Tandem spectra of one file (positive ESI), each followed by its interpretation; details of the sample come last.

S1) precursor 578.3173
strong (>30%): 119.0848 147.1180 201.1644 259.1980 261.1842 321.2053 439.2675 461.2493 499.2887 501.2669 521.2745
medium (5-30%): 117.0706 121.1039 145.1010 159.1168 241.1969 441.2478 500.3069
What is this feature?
Ion formula probably C27H48NO12+. A better scan would help confirm this. tR 5.5 min.
Peak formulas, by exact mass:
117.0706 = C9H9+
119.0848 = C9H11+
145.1010 = C11H13+
159.1168 = C12H15+
201.1644 = C15H21+
261.1842 = C17H25O2+
321.2053 = C19H29O4+
439.2675 = C24H39O7+ loss of C3H9NO5
441.2478 = C23H37O8+ loss of C4H11NO4
499.2887 = C26H43O9+ loss of CH5NO3
501.2669 = C25H41O10+ loss of C2H7NO2

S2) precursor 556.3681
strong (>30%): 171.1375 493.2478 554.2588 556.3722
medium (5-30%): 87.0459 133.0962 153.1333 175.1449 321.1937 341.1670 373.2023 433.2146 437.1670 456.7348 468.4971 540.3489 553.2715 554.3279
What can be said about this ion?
No confident formula. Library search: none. tR 5.5 min.

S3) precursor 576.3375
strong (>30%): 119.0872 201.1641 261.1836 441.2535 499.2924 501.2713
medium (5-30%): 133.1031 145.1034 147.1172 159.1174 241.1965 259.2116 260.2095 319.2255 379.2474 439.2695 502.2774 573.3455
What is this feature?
Ion formula probably C28H50NO11+. tR 5.5 min.

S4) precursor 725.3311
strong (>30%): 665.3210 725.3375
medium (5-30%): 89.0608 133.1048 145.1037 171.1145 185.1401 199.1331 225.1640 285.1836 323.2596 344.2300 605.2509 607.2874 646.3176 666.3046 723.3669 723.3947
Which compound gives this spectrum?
Ion formula probably C34H54NaO15+. A better scan would help confirm this. tR 5.5 min.

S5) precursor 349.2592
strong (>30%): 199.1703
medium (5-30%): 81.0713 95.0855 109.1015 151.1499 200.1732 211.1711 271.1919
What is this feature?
Ion formula probably C18H37O6+. Possibly formed in the source. tR 5.6 min.

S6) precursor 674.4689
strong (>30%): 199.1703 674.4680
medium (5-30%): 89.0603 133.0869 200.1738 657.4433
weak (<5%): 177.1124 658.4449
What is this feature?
Ion formula probably C32H68NO13+. This spectrum alone may not be enough to confirm it. tR 5.6 min.

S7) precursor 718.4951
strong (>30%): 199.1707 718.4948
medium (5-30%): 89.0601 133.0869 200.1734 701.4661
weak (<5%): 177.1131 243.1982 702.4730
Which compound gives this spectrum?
Ion formula probably C34H72NO14+. Another ion of the same compound would help confirm this. tR 5.6 min.

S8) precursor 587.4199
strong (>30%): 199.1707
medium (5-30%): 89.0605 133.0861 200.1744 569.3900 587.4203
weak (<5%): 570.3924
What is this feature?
Low-mass fragments fit 89.0605 C4H9O2+. No confident formula. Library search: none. tR 5.6 min.

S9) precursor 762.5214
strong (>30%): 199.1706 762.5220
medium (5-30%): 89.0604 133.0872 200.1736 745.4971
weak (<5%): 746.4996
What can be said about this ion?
Ion formula probably C36H76NO15+. Another ion of the same compound would help confirm this. tR 5.6 min.

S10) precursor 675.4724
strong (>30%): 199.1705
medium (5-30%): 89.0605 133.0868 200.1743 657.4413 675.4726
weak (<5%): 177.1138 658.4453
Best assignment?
Ion formula probably C32H68NO13+. The selected precursor is its M+1 isotope peak. tR 5.6 min.

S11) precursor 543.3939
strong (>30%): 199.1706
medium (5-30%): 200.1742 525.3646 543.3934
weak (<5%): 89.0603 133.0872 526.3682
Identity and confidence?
Ion formula probably C36H51N2O2+. Another ion of the same compound would help confirm this. tR 5.6 min.

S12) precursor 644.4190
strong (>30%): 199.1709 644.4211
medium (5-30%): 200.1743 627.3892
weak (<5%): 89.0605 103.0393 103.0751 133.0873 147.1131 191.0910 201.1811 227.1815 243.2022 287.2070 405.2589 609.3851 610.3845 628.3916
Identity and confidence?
Ion formula probably C30H62NO13+. A better scan would help confirm this. tR 5.6 min.

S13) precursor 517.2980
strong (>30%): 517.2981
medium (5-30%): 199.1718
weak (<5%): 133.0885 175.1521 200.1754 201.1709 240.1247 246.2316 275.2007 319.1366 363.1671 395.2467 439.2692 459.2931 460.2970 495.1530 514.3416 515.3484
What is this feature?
No confident formula. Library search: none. tR 5.6 min.

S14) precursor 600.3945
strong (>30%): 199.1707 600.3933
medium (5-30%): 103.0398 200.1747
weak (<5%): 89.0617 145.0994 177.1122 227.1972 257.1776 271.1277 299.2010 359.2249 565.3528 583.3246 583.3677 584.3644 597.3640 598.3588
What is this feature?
Ion formula probably C28H58NO12+. A better scan would help confirm this. tR 5.7 min.

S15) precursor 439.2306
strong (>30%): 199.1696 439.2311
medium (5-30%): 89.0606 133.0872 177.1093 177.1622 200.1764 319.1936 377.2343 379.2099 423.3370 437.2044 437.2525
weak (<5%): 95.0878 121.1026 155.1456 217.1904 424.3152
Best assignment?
Ion formula probably C21H36NaO8+. A better scan would help confirm this. tR 5.7 min.
Peak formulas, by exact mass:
199.1696 = C12H23O2+
439.2311 = precursor

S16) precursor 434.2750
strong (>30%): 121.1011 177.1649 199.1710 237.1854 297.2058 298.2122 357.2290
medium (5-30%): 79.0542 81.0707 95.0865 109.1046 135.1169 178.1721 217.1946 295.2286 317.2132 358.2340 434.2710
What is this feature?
Ion C21H40NO8+, likely [M+NH4]+ of C21H36O8; structure open. tR 5.7 min.

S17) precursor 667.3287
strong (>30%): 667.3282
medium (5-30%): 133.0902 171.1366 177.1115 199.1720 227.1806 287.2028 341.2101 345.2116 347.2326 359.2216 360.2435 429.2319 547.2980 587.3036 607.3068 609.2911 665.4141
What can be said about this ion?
Ion formula probably C32H52NaO13+. A better scan would help confirm this. tR 5.7 min.
Peak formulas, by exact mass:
171.1366 = C10H19O2+
347.2326 = C23H32NaO+
359.2216 = C22H31O4+
429.2319 = C18H37O11+
607.3068 = C30H48NaO11+ loss of C2H4O2
667.3282 = precursor

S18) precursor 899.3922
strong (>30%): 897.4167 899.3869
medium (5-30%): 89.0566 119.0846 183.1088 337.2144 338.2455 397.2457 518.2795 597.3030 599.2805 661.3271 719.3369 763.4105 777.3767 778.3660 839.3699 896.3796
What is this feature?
Ion formula probably C41H64NaO20+. A better scan would help confirm this. tR 5.7 min.
Peak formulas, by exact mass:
119.0846 = C9H11+
338.2455 = C20H34O4+•
597.3030 = C32H46NaO9+
599.2805 = C31H44NaO10+
777.3767 = C33H61O20+ loss of C8H3Na
899.3869 = precursor

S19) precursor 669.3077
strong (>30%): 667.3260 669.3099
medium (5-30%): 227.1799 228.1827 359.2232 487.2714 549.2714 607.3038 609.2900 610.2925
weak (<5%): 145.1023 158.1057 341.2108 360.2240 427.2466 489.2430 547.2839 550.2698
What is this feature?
Ion formula probably C31H50NaO14+. tR 5.7 min.
Peak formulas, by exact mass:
227.1799 = C17H23+
341.2108 = C22H29O3+
359.2232 = C22H31O4+
427.2466 = C24H36NaO5+
487.2714 = C21H43O12+ loss of C10H7NaO2
489.2430 = C25H38NaO8+ loss of C6H12O6
547.2839 = C28H44NaO9+ loss of C3H6O5
549.2714 = C29H41O10+ loss of C2H9NaO4
669.3099 = precursor

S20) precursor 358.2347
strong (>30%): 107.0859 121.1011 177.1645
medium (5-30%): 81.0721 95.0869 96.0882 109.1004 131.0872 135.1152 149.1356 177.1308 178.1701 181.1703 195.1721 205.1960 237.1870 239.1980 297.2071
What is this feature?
Low-mass fragments fit 121.1011 C9H13+, 109.1004 C8H13+, 107.0859 C8H11+. No confident formula. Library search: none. tR 5.7 min.

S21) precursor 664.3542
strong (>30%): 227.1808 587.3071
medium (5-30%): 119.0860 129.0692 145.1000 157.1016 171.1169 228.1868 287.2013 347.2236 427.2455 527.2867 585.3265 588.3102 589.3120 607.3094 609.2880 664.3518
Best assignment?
Ion formula probably C31H54NO14+. Another ion of the same compound would help confirm this. tR 5.7 min.

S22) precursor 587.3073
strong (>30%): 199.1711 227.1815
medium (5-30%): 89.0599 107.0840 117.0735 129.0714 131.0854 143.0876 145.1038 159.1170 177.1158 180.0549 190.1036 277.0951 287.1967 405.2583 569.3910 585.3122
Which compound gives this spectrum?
Ion formula probably C29H47O12+. A better scan would help confirm this. tR 5.7 min.

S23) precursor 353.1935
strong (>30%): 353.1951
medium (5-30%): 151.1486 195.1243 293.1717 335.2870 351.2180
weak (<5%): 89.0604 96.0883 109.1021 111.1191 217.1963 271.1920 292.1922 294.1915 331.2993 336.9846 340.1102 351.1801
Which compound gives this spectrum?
Ion formula probably C17H30NaO6+. A better scan would help confirm this. tR 5.8 min.

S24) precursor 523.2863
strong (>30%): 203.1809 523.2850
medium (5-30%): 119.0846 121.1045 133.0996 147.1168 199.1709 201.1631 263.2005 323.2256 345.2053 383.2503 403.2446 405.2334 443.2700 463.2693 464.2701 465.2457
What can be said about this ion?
Ion formula probably C26H44NaO9+. A better scan would help confirm this. tR 5.8 min.

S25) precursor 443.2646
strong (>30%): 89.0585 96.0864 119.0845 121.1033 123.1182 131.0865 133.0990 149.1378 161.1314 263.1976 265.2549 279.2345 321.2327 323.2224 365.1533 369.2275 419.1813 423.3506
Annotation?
Ion formula C23H39O8+; adduct and structure open. A better scan would help confirm this. Some main peaks are unassigned, so the spectrum may be mixed. tR 5.8 min.

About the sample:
Organism or sample type: Homo sapiens
MS platform: maXis impact HD
Sample: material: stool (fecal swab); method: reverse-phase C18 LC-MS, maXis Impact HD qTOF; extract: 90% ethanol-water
Study: American Gut Phase 1 - Metabolomics
Repository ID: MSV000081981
